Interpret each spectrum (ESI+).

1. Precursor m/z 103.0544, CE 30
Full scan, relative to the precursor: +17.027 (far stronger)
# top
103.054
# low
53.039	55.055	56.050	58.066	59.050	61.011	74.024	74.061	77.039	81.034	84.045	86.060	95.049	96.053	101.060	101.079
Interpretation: The ion is C8H7+. Eluted at 5.2 min.

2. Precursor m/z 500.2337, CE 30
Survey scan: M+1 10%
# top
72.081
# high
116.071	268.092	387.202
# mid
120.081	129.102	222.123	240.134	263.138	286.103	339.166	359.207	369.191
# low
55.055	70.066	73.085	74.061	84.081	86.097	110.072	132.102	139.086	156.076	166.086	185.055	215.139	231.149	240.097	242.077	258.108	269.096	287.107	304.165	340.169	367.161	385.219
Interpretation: Best ion formula, uncertain: C21H34N5O9+. Eluted at 5.2 min.
Peak assignments: 70.066: C4H8N+ | 72.081: C4H10N+ | 74.061: C3H8NO+ | 84.081: C5H10N+ | 86.097: C5H12N+ | 116.071: C5H10NO2+ | 120.081: C8H10N+ | 129.102: C6H13N2O+ | 166.086: C9H12NO2+ | 215.139: C10H19N2O3+ | 222.123: C11H16N3O2+ | 231.149: C14H19N2O+ | 240.097: C10H14N3O4+ | 240.134: C11H18N3O3+ | 258.108: C10H16N3O5+ | 268.092: C11H14N3O5+ | 286.103: C11H16N3O6+ | 304.165: C16H22N3O3+ | 367.161: C16H23N4O6+

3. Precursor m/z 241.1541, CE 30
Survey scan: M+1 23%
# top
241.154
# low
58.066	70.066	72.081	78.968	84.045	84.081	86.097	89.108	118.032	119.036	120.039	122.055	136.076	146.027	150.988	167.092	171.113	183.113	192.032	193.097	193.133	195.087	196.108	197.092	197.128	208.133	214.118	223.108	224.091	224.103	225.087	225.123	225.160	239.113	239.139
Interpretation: Best ion formula, uncertain: C12H21N2O3+. The call may need more than this one scan. Eluted at 5.1 min.
Peak assignments: 58.066: C3H8N+ | 70.066: C4H8N+ | 72.081: C4H10N+ | 84.045: C4H6NO+ | 84.081: C5H10N+ | 86.097: C5H12N+ | 89.108: C4H13N2+ | 136.076: C8H10NO+ | 171.113: C8H15N2O2+ | 183.113: C9H15N2O2+ | 193.097: C10H13N2O2+ | 193.133: C11H17N2O+ | 197.092: C9H13N2O3+ | 197.128: C10H17N2O2+ | 225.123: C11H17N2O3+ | 241.154: C12H21N2O3+ (precursor)

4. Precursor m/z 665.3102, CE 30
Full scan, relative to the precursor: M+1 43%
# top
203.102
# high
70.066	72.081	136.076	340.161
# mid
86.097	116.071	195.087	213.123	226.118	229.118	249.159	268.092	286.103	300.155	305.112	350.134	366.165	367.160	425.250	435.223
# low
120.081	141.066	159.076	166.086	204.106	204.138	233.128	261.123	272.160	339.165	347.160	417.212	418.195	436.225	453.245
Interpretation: By mass alone: 159.076 C6H11N2O3+, 141.066 C6H9N2O2+, 120.081 C8H10N+, 116.071 C5H10NO2+, 86.097 C5H12N+, 72.081 C4H10N+, 70.066 C4H8N+. No confident formula. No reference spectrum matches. Eluted at 5.0 min.

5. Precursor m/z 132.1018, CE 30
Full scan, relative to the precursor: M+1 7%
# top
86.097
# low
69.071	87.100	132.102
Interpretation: Likely formula C6H13NO2 ([M+H]+, ion C6H14NO2+). Eluted at 5.2 min.
Chance of each structure for C6H13NO2 [M+H]+: Leucine, CC(C)CC(N)C(=O)O 18% | Isoleucine, CCC(C)C(N)C(=O)O 5% | none of these 77%
Peak assignments: 86.097: C5H12N+ | 132.102: C6H14NO2+ (precursor)

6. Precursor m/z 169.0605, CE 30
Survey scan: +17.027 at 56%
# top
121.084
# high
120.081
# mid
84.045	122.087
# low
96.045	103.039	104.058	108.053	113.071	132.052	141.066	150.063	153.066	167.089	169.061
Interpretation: The ion is C7H9N2O3+. Another ion of the same compound would help confirm this. Much of the strong signal is not assigned to this ion. Eluted at 5.2 min.

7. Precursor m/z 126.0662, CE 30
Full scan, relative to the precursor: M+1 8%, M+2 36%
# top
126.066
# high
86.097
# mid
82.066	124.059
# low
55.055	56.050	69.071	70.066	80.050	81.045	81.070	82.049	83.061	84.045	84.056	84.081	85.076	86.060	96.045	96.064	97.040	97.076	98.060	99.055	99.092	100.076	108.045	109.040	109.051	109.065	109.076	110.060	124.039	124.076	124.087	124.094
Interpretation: Likely formula C5H7N3O ([M+H]+, ion C5H8N3O+). Eluted at 5.2 min.

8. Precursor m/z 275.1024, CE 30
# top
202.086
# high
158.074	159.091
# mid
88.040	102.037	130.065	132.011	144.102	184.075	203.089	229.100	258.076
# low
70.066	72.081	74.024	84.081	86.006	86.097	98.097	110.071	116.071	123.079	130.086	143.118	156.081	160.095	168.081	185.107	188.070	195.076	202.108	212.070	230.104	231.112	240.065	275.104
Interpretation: Best ion formula, uncertain: C14H15N2O4+. The call may need more than this one scan. Eluted at 5.0 min.
Peak assignments: 70.066: C4H8N+ | 72.081: C4H10N+ | 74.024: C2H4NO2+ | 84.081: C5H10N+ | 88.040: C3H6NO2+ | 130.065: C9H8N+ | 159.091: C10H11N2+ | 168.081: C12H10N+ | 184.075: C12H10NO+ | 188.070: C11H10NO2+ | 202.086: C12H12NO2+ | 240.065: C14H10NO3+ | 258.076: C14H12NO4+ | 275.104: C14H15N2O4+ (precursor)

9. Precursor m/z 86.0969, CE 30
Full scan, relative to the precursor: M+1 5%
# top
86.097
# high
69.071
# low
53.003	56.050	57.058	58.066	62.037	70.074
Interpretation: Likely formula C5H11N ([M+H]+, ion C5H12N+). Eluted at 5.2 min.
Peak assignments: 58.066: C3H8N+ | 69.071: C5H9+ | 86.097: C5H12N+ (precursor)

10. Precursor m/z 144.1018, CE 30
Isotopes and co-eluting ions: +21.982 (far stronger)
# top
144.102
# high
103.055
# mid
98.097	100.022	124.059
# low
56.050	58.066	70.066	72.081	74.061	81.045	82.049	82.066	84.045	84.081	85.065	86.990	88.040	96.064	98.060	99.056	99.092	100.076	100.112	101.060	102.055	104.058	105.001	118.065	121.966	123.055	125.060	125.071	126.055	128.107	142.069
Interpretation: The ion is C7H14NO2+. Eluted at 5.1 min.

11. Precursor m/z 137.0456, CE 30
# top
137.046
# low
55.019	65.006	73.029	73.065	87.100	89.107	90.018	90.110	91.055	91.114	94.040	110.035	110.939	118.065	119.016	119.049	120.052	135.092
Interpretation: Likely formula C5H4N4O ([M+H]+, ion C5H5N4O+). Eluted at 5.0 min.

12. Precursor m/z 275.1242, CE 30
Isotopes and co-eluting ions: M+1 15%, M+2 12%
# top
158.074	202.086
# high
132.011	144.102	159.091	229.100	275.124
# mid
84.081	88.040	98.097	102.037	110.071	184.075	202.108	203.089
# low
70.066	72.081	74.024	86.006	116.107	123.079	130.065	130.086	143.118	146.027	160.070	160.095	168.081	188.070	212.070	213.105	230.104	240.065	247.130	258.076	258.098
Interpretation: By mass alone: 98.097 C6H12N+, 88.040 C3H6NO2+, 84.081 C5H10N+, 74.024 C2H4NO2+, 72.081 C4H10N+, 70.066 C4H8N+. No confident formula. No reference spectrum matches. Eluted at 5.2 min.

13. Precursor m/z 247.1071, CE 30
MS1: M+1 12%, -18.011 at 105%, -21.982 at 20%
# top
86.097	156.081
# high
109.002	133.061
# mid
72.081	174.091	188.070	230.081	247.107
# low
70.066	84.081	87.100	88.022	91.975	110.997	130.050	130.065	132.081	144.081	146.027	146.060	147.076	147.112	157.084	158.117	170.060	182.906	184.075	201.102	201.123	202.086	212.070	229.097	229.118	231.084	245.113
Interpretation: Best ion formula, uncertain: C13H15N2O3+. Eluted at 5.2 min.
Chance of each structure for C13H14N2O3 [M+H]+: O=C(O)C1Cc2c([nH]c3ccccc23)C(CO)N1 12% | none of these 88%
Peak assignments: 70.066: C4H8N+ | 72.081: C4H10N+ | 84.081: C5H10N+ | 130.065: C9H8N+ | 133.061: C4H9N2O3+ | 144.081: C10H10N+ | 146.060: C9H8NO+ | 147.076: C5H11N2O3+ | 156.081: C11H10N+ | 170.060: C11H8NO+ | 174.091: C11H12NO+ | 184.075: C12H10NO+ | 188.070: C11H10NO2+ | 201.102: C12H13N2O+ | 202.086: C12H12NO2+ | 212.070: C13H10NO2+ | 229.097: C13H13N2O2+ | 230.081: C13H12NO3+ | 247.107: C13H15N2O3+ (precursor)

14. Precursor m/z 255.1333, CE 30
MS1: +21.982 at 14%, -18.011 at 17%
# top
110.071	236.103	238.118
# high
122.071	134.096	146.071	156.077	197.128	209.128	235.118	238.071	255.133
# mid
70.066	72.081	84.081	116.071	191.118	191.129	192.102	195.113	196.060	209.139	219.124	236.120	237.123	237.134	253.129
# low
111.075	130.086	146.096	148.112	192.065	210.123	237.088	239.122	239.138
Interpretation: Mass differences fit CH2O2 to 209.128, C3H9N to 196.060, C2H4O2 to 195.113, CH2O2 + H2O to 191.118. By mass alone: 148.112 C10H14N+, 146.096 C10H12N+, 146.071 C8H8N3+, 134.096 C9H12N+, 122.071 C6H8N3+, 116.071 C5H10NO2+, 84.081 C5H10N+, 72.081 C4H10N+, 70.066 C4H8N+. No confident formula. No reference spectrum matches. Eluted at 5.2 min.

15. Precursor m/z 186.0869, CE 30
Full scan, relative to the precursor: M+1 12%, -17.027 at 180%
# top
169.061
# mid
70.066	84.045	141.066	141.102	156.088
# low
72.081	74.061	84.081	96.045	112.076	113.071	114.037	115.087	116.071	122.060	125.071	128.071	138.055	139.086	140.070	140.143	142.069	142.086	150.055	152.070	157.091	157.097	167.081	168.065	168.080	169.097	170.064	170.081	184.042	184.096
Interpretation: Likely formula C7H11N3O3 ([M+H]+, ion C7H12N3O3+). Eluted at 5.2 min.
Peak assignments: 70.066: C4H8N+ | 74.061: C3H8NO+ | 84.045: C4H6NO+ | 113.071: C5H9N2O+ | 116.071: C5H10NO2+ | 128.071: C6H10NO2+ | 141.066: C6H9N2O2+ | 169.061: C7H9N2O3+

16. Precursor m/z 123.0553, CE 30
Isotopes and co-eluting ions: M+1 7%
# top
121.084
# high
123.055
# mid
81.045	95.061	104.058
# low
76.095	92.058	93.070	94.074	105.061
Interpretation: Best ion formula, uncertain: C6H7N2O+. Much of the strong signal is not assigned to this ion. Eluted at 5.2 min.

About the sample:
Species: Mus musculus gut microbiota
Mass spectrometer: Thermo Q Exactive Orbitrap
Study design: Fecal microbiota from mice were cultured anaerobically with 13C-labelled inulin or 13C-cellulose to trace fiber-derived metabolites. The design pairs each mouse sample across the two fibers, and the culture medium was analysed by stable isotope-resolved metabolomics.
This injection: treatment: 13C-cellulose; material: culture medium of fecal microbiota; dose: 4 g/L; method: HILIC positive mode; time: 24 h
Dataset: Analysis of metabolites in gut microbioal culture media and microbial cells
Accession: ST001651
